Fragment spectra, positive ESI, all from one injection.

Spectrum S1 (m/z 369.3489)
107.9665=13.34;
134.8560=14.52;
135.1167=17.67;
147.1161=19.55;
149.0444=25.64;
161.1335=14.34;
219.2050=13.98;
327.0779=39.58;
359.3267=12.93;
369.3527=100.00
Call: Ion formula C27H45+; adduct and structure open. A better scan would help confirm this. RT = 5 s

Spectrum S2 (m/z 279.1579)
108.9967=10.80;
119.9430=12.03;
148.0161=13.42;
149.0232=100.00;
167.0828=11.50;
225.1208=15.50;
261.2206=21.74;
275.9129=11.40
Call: Ion C16H23O4+, likely [M+H]+ of C16H22O4; structure open. Class: Benzene and substituted derivatives. Confidence 0.80. RT = 10 s.
Structure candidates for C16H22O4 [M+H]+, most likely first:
  18% Octyl hydrogen phthalate, CCCCCCCCOC(=O)c1ccccc1C(=O)O
  5% Dibutyl phthalate, CCCCOC(=O)c1ccccc1C(=O)OCCCC
  5% Diisobutyl phthalate, CC(C)COC(=O)c1ccccc1C(=O)OCC(C)C
  72% none of these

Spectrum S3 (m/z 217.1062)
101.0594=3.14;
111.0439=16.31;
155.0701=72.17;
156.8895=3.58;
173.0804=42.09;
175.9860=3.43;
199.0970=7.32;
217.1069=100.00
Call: Losses from the precursor: H2O to 199.0970. Ion formula probably C10H17O5+. This spectrum alone may not be enough to confirm it. Confidence 0.70. RT = 25 s.
Structure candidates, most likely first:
  9% bis(2-hydroxyethyl) hexanedioate, O=C(CCCCC(=O)OCCO)OCCO as [M+H-H2O]+
  9% Lactone G (AA-DEG), O=C1CCCCC(=O)OCCOCCO1 as [M+H]+
  6% 6-[2-(2-hydroxyethoxy)ethoxy]-6-oxohexanoic acid, O=C(O)CCCCC(=O)OCCOCCO as [M+H-H2O]+
  76% none of these

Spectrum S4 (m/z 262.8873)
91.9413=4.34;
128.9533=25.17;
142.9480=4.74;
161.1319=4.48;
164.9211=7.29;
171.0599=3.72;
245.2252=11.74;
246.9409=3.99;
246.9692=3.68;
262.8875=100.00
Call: Likely inorganic or metal-containing ion. Confidence 0.65. RT = 33 s

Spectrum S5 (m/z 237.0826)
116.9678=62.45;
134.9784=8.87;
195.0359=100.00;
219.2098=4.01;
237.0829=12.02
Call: Probably not a sample metabolite as such: calcium adduct ion, CaC8H21O3S+. Confidence 0.93. RT = 37 s

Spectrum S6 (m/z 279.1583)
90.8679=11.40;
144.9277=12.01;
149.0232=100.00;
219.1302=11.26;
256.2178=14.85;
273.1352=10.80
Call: Ion C16H23O4+, likely [M+H]+ of C16H22O4; structure open. Class: Benzene and substituted derivatives. Confidence 0.70. RT = 70 s.
Structure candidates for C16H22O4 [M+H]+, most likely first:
  23% Dibutyl phthalate, CCCCOC(=O)c1ccccc1C(=O)OCCCC
  6% Diisobutyl phthalate, CC(C)COC(=O)c1ccccc1C(=O)OCC(C)C
  5% Octyl hydrogen phthalate, CCCCCCCCOC(=O)c1ccccc1C(=O)O
  66% none of these

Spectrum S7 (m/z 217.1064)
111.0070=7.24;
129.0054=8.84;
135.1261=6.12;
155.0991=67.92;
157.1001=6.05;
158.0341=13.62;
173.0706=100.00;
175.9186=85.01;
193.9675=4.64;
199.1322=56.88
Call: Losses from the precursor: C3H9N to 158.0341. RT = 81 s

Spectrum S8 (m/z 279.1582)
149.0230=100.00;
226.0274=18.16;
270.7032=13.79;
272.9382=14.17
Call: Ion C16H23O4+, likely [M+H]+ of C16H22O4; structure open. Confidence 0.77. RT = 131 s.
Structure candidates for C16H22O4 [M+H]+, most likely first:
  27% Dibutyl phthalate, CCCCOC(=O)c1ccccc1C(=O)OCCCC
  7% Diisobutyl phthalate, CC(C)COC(=O)c1ccccc1C(=O)OCC(C)C
  5% Octyl hydrogen phthalate, CCCCCCCCOC(=O)c1ccccc1C(=O)O
  61% none of these

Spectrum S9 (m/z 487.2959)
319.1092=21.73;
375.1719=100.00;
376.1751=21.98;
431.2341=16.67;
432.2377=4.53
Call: Losses from the precursor: C4H8 to 431.2341. Fragment formulas: 375.1719 C21H28O4P+, 319.1092 C17H20O4P+. Ion formula probably C29H44O4P+. Confidence 0.66. RT = 164 s.
Structure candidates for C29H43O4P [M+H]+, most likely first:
  45% CC(C)(C)c1cc2c(c(C(C)(C)C)c1)OP(=O)(O)Oc1c(cc(C(C)(C)C)cc1C(C)(C)C)C2
  55% none of these

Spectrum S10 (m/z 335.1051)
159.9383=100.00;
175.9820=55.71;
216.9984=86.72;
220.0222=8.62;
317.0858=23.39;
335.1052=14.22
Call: Ion formula C16H19N2O4S+; adduct and structure open. A better scan would help confirm this. Some main peaks are unassigned, so the spectrum may be mixed. RT = 168 s

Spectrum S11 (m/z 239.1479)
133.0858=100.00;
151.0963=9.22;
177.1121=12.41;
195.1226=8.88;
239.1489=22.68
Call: Main product ions: 195.1226 C8H19O5+, 177.1121 C8H17O4+, 151.0963 C6H15O4+, 133.0858 C6H13O3+. Tentatively pentaethylene glycol, OCCOCCOCCOCCOCCO (C10H22O6, [M+H]+). Class: Organooxygen compounds. Confidence 0.68. RT = 176 s.
Structure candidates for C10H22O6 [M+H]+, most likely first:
  68% pentaethylene glycol, OCCOCCOCCOCCOCCO
  32% none of these

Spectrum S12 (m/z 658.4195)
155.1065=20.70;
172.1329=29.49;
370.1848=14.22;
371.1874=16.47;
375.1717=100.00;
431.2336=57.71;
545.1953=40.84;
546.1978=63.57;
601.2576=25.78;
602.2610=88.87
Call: Fragments with one fitting formula: 155.1065 C9H15O2+. RT = 185 s

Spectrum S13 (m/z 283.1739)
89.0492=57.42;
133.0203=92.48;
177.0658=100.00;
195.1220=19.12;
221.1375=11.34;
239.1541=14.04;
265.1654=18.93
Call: Losses from the precursor: H2O to 265.1654. Ion formula C12H27O7+; adduct and structure open. A better scan would help confirm this. Some main peaks are unassigned, so the spectrum may be mixed. RT = 191 s

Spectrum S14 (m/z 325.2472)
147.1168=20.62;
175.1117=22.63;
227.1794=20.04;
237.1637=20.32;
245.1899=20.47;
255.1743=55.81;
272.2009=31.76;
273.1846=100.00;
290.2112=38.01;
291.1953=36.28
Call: Losses from the precursor: H2O + NH3 to 290.2112. Fragments with one fitting formula: 147.1168 C11H15+. Tentative formulas, best first: C18H33N2O3+ (67% of fragment height). RT = 193 s

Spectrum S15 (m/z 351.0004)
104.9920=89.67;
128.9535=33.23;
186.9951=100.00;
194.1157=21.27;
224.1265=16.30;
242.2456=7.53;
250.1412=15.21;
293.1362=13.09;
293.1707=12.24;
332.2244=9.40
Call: Probably not a sample metabolite as such: salt cluster ion, C8H12O8Na5+. Confidence 0.97. RT = 202 s

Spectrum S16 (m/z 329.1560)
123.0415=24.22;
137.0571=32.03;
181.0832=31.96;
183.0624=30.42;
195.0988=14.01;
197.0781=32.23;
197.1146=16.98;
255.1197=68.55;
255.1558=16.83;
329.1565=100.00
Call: Losses from the precursor: C2H2O3 to 255.1558, C5H8O4 to 197.1146. RT = 204 s

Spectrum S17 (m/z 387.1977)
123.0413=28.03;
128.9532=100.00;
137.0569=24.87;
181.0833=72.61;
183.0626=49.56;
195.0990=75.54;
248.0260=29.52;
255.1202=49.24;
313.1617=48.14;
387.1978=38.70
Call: Ion formula probably C17H32NaO8+. A better scan would help confirm this. Confidence 0.70. RT = 209 s

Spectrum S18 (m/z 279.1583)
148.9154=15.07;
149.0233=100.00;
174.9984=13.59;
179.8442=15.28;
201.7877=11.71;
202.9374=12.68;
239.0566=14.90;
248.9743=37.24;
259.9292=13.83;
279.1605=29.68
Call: Ion C16H23O4+, likely [M+H]+ of C16H22O4; structure open. RT = 219 s

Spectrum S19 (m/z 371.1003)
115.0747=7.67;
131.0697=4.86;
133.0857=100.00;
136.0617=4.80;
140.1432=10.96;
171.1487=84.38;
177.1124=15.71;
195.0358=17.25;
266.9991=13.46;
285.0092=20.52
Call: Likely siloxane background ion. A better scan would help confirm this. Confidence 0.93. RT = 227 s

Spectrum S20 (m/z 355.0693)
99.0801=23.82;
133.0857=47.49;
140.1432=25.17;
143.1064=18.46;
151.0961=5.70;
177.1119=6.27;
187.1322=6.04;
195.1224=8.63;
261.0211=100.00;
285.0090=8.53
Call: Likely siloxane background ion. Confidence 0.95. RT = 228 s

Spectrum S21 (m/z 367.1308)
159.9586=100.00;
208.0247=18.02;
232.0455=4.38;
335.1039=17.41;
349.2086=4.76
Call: Ion formula C17H23N2O5S+; adduct and structure open. A better scan would help confirm this. RT = 232 s

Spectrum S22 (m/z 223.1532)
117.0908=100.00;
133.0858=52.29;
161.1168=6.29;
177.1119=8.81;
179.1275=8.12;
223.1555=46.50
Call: Assigned ions: 133.0858 C6H13O3+, 117.0908 C6H13O2+. Tentatively 3,6,9,12-Tetraoxatetradecan-1-ol, CCOCCOCCOCCOCCO (C10H22O5, [M+H]+). Class: Organooxygen compounds. Confidence 0.68. RT = 233 s.
Structure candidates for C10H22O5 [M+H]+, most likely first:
  68% 3,6,9,12-Tetraoxatetradecan-1-ol, CCOCCOCCOCCOCCO
  32% none of these

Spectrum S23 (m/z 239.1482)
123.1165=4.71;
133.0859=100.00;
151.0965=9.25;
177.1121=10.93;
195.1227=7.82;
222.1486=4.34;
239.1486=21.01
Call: Assigned ions: 177.1121 C8H17O4+, 151.0965 C6H15O4+, 133.0859 C6H13O3+. Likely pentaethylene glycol, OCCOCCOCCOCCOCCO (C10H22O6, [M+H]+). Class: Organooxygen compounds. Confidence 0.76. RT = 239 s.
Structure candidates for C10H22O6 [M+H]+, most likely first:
  76% pentaethylene glycol, OCCOCCOCCOCCOCCO
  24% none of these

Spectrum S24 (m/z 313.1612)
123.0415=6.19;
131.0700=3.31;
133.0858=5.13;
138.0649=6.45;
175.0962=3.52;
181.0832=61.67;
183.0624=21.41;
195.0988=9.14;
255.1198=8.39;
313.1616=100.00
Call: Fragment formulas: 255.1198 C11H20NaO5+, 195.0988 C9H16NaO3+, 183.0624 C7H12NaO4+, 181.0832 C8H14NaO3+. Ion C14H26NaO6+, likely [M+Na]+ of C14H26O6; structure open. Confidence 0.86. RT = 241 s

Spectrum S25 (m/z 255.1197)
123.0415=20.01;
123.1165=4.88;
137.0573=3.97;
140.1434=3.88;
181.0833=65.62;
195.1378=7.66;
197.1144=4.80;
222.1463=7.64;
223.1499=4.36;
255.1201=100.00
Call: Assigned ions: 181.0833 C8H14NaO3+, 123.1165 C9H15+, 123.0415 C5H8NaO2+. Ion formula probably C11H20NaO5+. Confidence 0.65. RT = 243 s

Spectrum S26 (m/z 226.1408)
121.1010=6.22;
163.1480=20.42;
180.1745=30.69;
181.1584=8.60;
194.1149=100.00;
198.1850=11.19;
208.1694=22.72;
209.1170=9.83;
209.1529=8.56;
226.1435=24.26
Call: Losses from the precursor: CH4O to 194.1149. RT = 244 s

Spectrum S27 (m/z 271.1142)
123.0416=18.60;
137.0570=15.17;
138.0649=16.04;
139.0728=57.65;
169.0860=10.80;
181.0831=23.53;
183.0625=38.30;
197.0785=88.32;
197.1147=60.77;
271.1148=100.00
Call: Losses from the precursor: C2H2O3 to 197.1147, C5H8O4 to 139.0728. Ion formula probably C11H20NaO6+. This spectrum alone may not be enough to confirm it. Confidence 0.62. RT = 256 s

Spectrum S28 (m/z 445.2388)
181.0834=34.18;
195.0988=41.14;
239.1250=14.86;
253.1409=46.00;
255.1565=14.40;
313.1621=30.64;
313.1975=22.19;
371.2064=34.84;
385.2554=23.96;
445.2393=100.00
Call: Losses from the precursor: C5H8O4 to 313.1975. Fragments: 371.2064 C19H31O7+, 253.1409 C12H22NaO4+, 195.0988 C9H16NaO3+. Ion formula probably C20H38NaO9+. Confidence 0.69. RT = 259 s

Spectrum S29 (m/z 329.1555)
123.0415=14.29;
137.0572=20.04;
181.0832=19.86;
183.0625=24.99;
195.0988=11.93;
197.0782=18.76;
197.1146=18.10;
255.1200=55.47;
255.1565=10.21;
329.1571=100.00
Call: Losses from the precursor: C2H2O3 to 255.1565, C5H8O4 to 197.1146. Tentative formulas, best first: C14H26NaO7+ (100% of fragment height). RT = 265 s

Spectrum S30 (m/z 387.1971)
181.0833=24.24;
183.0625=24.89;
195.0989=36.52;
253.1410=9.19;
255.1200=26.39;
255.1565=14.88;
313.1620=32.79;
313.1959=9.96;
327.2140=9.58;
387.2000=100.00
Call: Losses from the precursor: C5H8O4 to 255.1565. Ion C17H32NaO8+, likely [M+Na]+ of C17H32O8; structure open. Confidence 0.85. RT = 268 s

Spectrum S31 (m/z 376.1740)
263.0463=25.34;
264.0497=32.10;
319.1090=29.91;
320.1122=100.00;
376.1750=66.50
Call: Losses from the precursor: C4H8 to 320.1122. Ion formula probably C20H26NO6+. A better scan would help confirm this. Confidence 0.76. RT = 277 s

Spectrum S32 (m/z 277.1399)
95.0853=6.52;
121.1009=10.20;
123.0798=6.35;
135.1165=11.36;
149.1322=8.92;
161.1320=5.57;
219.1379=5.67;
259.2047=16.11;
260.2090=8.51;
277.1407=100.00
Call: Ion formula probably C14H22NaO4+. A better scan would help confirm this. Confidence 0.73. RT = 280 s

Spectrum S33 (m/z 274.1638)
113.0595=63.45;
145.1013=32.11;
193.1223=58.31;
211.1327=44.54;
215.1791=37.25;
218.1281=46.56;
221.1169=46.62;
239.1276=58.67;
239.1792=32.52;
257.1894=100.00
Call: Losses from the precursor: H2O + NH3 to 239.1276. Fragments: 239.1276 C13H19O4+, 193.1223 C12H17O2+, 113.0595 C6H9O2+. Ion formula C13H24NO5+; adduct and structure open. Confidence 0.94. RT = 288 s

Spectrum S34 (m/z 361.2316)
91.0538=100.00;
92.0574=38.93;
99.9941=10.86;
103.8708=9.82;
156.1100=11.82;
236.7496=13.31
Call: Fragments with one fitting formula: 91.0538 C7H7+. Tentative formulas, best first: C17H33N2O6+ (55% of fragment height). RT = 291 s

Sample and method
Organism: Homo sapiens
Mass spectrometer: LTQ Orbitrap Velos
Run details: time: 7 hours; treatment: MERS-CoV delta35 mutant infection; method: lipidomics, positive mode; material: Calu-3 2B4 cells
Data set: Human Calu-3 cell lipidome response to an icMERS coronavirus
